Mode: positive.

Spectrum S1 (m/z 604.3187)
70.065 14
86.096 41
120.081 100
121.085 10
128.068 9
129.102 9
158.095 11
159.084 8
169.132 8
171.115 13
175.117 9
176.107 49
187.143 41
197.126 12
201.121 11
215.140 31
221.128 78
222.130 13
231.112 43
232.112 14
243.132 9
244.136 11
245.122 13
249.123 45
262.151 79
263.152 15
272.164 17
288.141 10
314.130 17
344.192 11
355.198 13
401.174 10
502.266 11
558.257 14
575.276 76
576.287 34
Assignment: Precursor loses C2H4 to 576.287. By mass alone: 129.102 C6H13N2O+, 120.081 C8H10N+, 86.096 C5H12N+, 70.065 C4H8N+. RT = 204 s

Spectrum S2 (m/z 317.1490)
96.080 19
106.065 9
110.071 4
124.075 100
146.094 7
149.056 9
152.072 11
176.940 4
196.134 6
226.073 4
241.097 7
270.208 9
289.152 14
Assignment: Likely formula C17H20N2O4 ([M+H]+, ion C17H21N2O4+). Class: Carboxylic acids and derivatives. (p = 0.90). RT = 204 s.
Peak formulas, by exact mass: 96.080: C6H10N+ | 106.065: C7H8N+ | 124.075: C7H10NO+ | 149.056: C4H9N2O4+ | 241.097: C14H13N2O2+ (loss of C3H8O2)

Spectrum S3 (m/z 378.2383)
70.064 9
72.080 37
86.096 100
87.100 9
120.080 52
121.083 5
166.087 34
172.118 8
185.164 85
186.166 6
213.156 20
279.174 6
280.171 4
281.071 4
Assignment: Tentatively Val-Ile-Phe, CCC(C)C(NC(=O)C(N)C(C)C)C(=O)NC(Cc1ccccc1)C(=O)O or a related isomer (C20H31N3O4, [M+H]+). (p = 0.52). RT = 206 s.
Peak formulas, by exact mass: 72.080: C4H10N+ | 86.096: C5H12N+ | 120.080: C8H10N+ | 166.087: C9H12NO2+ | 185.164: C10H21N2O+
Possible structures for C20H31N3O4 [M+H]+ (probability): Val-Leu-Phe, CC(C)CC(NC(=O)C(N)C(C)C)C(=O)NC(Cc1ccccc1)C(=O)O 19% | Val-Ile-Phe, CCC(C)C(NC(=O)C(N)C(C)C)C(=O)NC(Cc1ccccc1)C(=O)O 8% | none of these 73%

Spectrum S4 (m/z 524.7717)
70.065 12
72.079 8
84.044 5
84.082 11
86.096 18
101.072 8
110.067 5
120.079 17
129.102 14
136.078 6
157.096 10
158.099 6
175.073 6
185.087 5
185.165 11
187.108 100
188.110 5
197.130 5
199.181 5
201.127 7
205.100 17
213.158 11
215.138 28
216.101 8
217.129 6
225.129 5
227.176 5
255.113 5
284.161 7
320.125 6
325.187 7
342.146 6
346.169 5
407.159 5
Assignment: By mass alone: 129.102 C6H13N2O+, 86.096 C5H12N+, 84.044 C4H6NO+, 70.065 C4H8N+. RT = 206 s

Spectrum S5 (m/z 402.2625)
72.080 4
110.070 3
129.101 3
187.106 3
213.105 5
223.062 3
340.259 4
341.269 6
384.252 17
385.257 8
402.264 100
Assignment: Best ion formula, uncertain: C24H36NO4+. A better scan would help confirm this. RT = 207 s

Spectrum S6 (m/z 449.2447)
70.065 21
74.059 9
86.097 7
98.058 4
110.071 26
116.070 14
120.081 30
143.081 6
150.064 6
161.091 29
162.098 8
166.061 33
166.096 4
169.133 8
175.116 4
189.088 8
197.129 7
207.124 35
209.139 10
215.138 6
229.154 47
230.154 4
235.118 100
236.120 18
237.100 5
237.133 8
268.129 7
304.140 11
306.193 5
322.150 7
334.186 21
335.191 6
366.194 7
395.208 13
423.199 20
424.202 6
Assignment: Likely magnesium adduct ion: MgC17H37N4O8+. (p = 0.81). RT = 212 s

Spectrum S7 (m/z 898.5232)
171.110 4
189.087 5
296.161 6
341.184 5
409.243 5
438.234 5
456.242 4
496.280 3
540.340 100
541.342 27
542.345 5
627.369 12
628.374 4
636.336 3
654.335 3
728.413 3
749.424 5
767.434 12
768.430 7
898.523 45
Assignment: Best ion formula, uncertain: C41H72N9O13+. (p = 0.57). RT = 216 s.
Peak formulas, by exact mass: 296.161: C15H18N7+ | 768.430: C39H58N7O9+ | 898.523: C41H72N9O13+ (precursor)

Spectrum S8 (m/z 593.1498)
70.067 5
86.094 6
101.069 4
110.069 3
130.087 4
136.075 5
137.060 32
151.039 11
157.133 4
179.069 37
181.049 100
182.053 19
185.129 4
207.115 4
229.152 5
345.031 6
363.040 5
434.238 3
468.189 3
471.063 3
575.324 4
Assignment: Best ion formula, uncertain: C27H29O15+. Another ion of the same compound would help confirm this. (p = 0.68). RT = 220 s.
Peak formulas, by exact mass: 137.060: C8H9O2+ | 151.039: C8H7O3+ | 179.069: C10H11O3+ | 181.049: C9H9O4+ | 363.040: C9H15O15+

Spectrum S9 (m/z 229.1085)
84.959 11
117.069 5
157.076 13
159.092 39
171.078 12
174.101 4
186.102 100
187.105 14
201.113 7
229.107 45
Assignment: Best ion formula, uncertain: C12H13N4O+. This spectrum alone may not be enough to confirm it. (p = 0.82). RT = 229 s.
Peak formulas, by exact mass: 117.069: C9H9+ | 157.076: C10H9N2+ (loss of C2H4N2O) | 171.078: C10H9N3+• | 186.102: C11H12N3+ (loss of HNCO) | 201.113: C11H13N4+ (loss of CO) | 229.107: C12H13N4O+ (precursor)

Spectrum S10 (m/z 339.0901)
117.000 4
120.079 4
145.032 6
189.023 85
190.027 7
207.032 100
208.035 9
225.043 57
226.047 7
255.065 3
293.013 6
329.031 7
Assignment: Likely siloxane background ion. (p = 0.95). RT = 232 s

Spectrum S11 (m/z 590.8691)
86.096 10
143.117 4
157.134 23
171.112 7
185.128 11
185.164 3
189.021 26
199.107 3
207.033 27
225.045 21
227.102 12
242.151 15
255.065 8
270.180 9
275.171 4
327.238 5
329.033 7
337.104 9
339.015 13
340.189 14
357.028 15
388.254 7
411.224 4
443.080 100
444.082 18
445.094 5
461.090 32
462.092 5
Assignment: By mass alone: 157.134 C8H17N2O+, 86.096 C5H12N+. RT = 233 s

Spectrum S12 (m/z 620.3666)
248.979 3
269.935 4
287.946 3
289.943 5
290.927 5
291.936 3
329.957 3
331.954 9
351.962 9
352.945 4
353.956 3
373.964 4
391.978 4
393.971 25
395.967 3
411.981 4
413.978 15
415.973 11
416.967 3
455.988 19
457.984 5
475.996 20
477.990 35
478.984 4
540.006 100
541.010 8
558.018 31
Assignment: Composition C31H50N5O8+; not identified further. A better scan would help confirm this. Much of the strong signal is not assigned to this ion. RT = 251 s

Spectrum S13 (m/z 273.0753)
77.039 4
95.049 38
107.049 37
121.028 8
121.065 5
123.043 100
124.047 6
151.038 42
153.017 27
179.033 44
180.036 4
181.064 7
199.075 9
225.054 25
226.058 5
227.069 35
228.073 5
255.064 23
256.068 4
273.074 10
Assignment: [M+H]+ of C15H12O5; best candidate, uncertain: BIDD:ER0071, O=C1c2c(O)cc(O)cc2OCC1c1ccc(O)cc1. Class: Isoflavonoids. (p = 0.52). RT = 251 s.
Peak formulas, by exact mass: 77.039: C6H5+ | 95.049: C6H7O+ | 107.049: C7H7O+ | 121.028: C7H5O2+ | 121.065: C8H9O+ | 123.043: C7H7O2+ | 151.038: C8H7O3+ | 153.017: C7H5O4+ | 179.033: C9H7O4+ (loss of C6H6O) | 181.064: C13H9O+ (loss of C2H4O4) | 199.075: C13H11O2+ (loss of C2H2O3) | 225.054: C14H9O3+ (loss of CH4O2) | 227.069: C14H11O3+ (loss of CH2O2) | 255.064: C15H11O4+ (loss of H2O) | 273.074: C15H13O5+ (precursor)
Possible structures for C15H12O5 [M+H]+ (probability): BIDD:ER0071, O=C1c2c(O)cc(O)cc2OCC1c1ccc(O)cc1 52% | 6-Hydroxydihydrodaidzein, O=C1c2cc(O)c(O)cc2OCC1c1ccc(O)cc1 18% | 8-Hydroxydihydrodaidzein, O=C1c2ccc(O)c(O)c2OCC1c1ccc(O)cc1 5% | 7,8-dihydroxy-3-(4-hydroxyphenyl)-3,4-dihydrochromen-2-one, O=C1Oc2c(ccc(O)c2O)CC1c1ccc(O)cc1 4% | none of these 21%

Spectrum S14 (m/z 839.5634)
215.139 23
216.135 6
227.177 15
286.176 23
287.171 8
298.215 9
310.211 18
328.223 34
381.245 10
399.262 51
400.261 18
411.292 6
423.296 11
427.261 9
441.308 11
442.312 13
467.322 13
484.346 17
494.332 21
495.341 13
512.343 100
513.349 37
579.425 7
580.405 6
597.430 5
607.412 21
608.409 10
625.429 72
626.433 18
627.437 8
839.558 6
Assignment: Best ion formula, uncertain: C48H80NaO10+. A better scan would help confirm this. (p = 0.70). RT = 257 s.
Peak formulas, by exact mass: 381.245: C18H37O8+ | 400.261: C25H36O4+• | 411.292: C20H43O8+ | 467.322: C23H47O9+ | 495.341: C30H48NaO4+ | 512.343: C30H49NaO5+• | 579.425: C34H59O7+ | 597.430: C32H62NaO8+ | 839.558: C48H80NaO10+ (precursor)
Possible structures for C24H40O5 [2M+Na]+ (probability): cholic acid, CC(CCC(=O)O)C1CCC2C3C(O)CC4CC(O)CCC4(C)C3CC(O)C12C 13% | 3a,4b,12a-Trihydroxy-5b-cholanoic acid, CC(CCC(=O)O)C1CCC2C3CCC4C(O)C(O)CCC4(C)C3CC(O)C12C 3% | none of these 84%

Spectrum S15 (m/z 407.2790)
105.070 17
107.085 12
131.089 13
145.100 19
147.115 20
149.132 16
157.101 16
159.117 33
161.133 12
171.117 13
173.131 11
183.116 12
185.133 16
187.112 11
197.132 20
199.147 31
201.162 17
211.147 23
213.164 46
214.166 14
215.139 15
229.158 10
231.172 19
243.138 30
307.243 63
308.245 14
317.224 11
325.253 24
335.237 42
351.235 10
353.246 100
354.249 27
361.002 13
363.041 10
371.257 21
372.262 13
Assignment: Likely 3-alpha-7-beta-12-keto, CC(CCC(=O)O)C1CCC2C3C(O)CC4CC(O)CCC4(C)C3CC(=O)C12C (C24H38O5, [M+H]+). (p = 0.77). RT = 263 s.
Peak formulas, by exact mass: 105.070: C8H9+ | 107.085: C8H11+ | 145.100: C11H13+ | 149.132: C11H17+ | 157.101: C12H13+ | 159.117: C12H15+ | 161.133: C12H17+ | 173.131: C13H17+ | 183.116: C14H15+ | 187.112: C13H15O+ | 197.132: C15H17+ | 199.147: C15H19+ | 211.147: C16H19+ | 229.158: C16H21O+ | 317.224: C24H29+ (loss of H10O5) | 325.253: C23H33O+ (loss of CH6O4) | 335.237: C24H31O+ (loss of H8O4) | 353.246: C24H33O2+ (loss of 3 H2O) | 371.257: C24H35O3+ (loss of 2 H2O)
Possible structures for C24H38O5 [M+H]+ (probability): 3-alpha-7-beta-12-keto, CC(CCC(=O)O)C1CCC2C3C(O)CC4CC(O)CCC4(C)C3CC(=O)C12C 77% | CC(CCC(=O)O)C1CC(=O)C2C3CCC4CC(O)CCC4(C)C3CC(O)C12C 3% | none of these 20%

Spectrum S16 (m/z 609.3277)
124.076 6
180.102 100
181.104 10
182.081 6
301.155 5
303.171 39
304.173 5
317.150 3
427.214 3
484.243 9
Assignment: Likely formula C33H44N4O7 ([M+H]+, ion C33H45N4O7+). (p = 0.85). RT = 266 s.
Peak formulas, by exact mass: 124.076: C7H10NO+ | 180.102: C10H14NO2+ | 182.081: C9H12NO3+ | 301.155: C17H21N2O3+ | 303.171: C20H21N3+• | 484.243: C26H34N3O6+
Possible structures for C33H44N4O7 [M+H]+ (probability): CCC1=C(C)C(Cc2[nH]c(Cc3[nH]c(CC4NC(=O)C(C)=C4CCO)c(C)c3CCC(=O)O)c(CCC(=O)O)c2C)NC1=O 30% | CC=C1C(=O)NC(Cc2[nH]c(Cc3[nH]c(=CC4NC(=O)C(C)C4CC)c(=CO)c3CCC(=O)O)c(CCC(=O)O)c2C)C1C 4% | CCC1C(=O)NC(Cc2[nH]c(Cc3[nH]c(C=C4NC(=O)C(C)C4CC)c(C)c3CCC(=O)O)c(CCC(=O)O)c2C)C1=CO 4% | none of these 62%

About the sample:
Source: Acinonyx jubatus
Instrument: maXis
Preparation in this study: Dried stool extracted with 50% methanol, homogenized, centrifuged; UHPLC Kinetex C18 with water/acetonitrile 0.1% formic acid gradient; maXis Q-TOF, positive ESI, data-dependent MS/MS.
Sample: material: feces; treatment: Special Beef diet; health: healthy
Data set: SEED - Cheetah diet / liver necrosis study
